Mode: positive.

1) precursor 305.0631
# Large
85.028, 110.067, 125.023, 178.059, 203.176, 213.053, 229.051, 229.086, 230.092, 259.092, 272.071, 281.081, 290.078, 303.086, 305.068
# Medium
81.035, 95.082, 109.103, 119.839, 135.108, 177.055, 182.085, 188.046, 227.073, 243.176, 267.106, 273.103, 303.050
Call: Small ions: 125.023 C6H5O3+, 85.028 C4H5O2+. No confident formula. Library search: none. Elutes at 0.5 min.

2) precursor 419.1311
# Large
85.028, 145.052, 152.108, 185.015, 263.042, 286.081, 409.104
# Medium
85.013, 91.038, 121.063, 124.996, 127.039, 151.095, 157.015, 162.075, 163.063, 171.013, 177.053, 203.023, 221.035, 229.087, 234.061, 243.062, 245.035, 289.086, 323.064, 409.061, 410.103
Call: Small ions: 127.039 C6H7O3+, 85.028 C4H5O2+. No confident formula. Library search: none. Elutes at 0.5 min.

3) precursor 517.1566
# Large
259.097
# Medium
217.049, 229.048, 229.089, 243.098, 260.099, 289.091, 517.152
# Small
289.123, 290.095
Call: Tentative formulas, best first: C23H25N4O10+ 0.12. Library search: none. Elutes at 0.7 min.

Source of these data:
Organism: Citrus sinensis
Instrument: maXis 4G
Preparation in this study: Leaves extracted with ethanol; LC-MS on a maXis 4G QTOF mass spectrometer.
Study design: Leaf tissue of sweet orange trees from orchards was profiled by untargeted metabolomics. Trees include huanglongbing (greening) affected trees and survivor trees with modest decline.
Material: leaf
Method: maXis 4G LC-MS
Extract: ethanol
Dataset: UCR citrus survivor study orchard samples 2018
